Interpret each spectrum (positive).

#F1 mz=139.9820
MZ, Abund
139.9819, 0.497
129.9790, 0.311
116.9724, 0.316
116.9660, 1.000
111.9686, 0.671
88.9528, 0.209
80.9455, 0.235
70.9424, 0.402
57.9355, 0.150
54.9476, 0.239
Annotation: Reads as inorganic or metal-containing ion. Confidence 0.80. Elutes at 6.9 min.

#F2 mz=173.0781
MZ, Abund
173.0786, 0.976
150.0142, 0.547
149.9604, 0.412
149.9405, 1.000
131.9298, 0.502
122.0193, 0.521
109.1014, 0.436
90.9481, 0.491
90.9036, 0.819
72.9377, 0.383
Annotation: Best ion formula, uncertain: C6H14NaO4+. The call may need more than this one scan. Much of the strong signal is not assigned to this ion. Elutes at 6.9 min.

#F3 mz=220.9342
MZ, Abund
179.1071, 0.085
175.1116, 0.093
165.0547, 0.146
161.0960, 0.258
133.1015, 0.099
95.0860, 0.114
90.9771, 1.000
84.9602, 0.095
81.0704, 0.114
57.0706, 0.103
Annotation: Reads as inorganic or metal-containing ion. A better scan would help confirm this. Confidence 0.78. Elutes at 7.0 min.

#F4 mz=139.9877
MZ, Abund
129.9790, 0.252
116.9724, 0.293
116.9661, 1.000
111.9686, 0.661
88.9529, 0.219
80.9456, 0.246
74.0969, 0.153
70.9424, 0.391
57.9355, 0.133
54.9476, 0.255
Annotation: Reads as inorganic or metal-containing ion. Confidence 0.80. Elutes at 7.0 min.

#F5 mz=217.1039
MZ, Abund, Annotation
217.1044, 1.000, C8H18NaO5+ (precursor)
173.0808, 0.083, 
155.0703, 0.128, 
129.0701, 0.076, 
111.0441, 0.114, C6H7O2+ (C2H11NaO3 lost)
99.0445, 0.194, C5H7O2+ (C3H11NaO3 lost)
83.0495, 0.079, C5H7O+ (C3H11NaO4 lost)
81.0704, 0.070, C6H9+ (C2H9NaO5 lost)
69.0703, 0.075, C5H9+ (C3H9NaO5 lost)
55.0549, 0.103, C4H7+ (C4H11NaO5 lost)
Annotation: Best ion formula, uncertain: C8H18NaO5+. The call may need more than this one scan. Confidence 0.56. Elutes at 7.0 min.

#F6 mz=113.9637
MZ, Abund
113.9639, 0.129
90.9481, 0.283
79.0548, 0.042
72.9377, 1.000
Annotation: Likely iron adduct ion: FeC2H4NO+. Confidence 0.97. Elutes at 7.0 min.

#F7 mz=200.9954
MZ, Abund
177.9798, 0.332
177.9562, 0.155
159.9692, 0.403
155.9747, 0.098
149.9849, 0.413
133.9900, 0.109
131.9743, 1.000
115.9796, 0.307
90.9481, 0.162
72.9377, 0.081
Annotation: Reads as inorganic or metal-containing ion. Confidence 0.80. Elutes at 7.0 min.

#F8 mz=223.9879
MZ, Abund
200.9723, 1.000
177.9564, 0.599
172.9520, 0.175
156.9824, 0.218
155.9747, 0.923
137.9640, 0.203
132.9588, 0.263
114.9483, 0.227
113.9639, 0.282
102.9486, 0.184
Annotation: Reads as inorganic or metal-containing ion. Confidence 0.80. Elutes at 7.0 min.

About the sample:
Acquired on: Q Exactive Plus
Study design: Golden Syrian hamsters were infected with Leishmania donovani, some also given antibiotics (ABX), alongside naive controls. Liver, gut and spleen extracts were profiled by untargeted LC-MS to find metabolites perturbed by infection in each organ.
Sample metadata: method: C8 column, positive mode, Q Exactive Plus; run type: blank
Data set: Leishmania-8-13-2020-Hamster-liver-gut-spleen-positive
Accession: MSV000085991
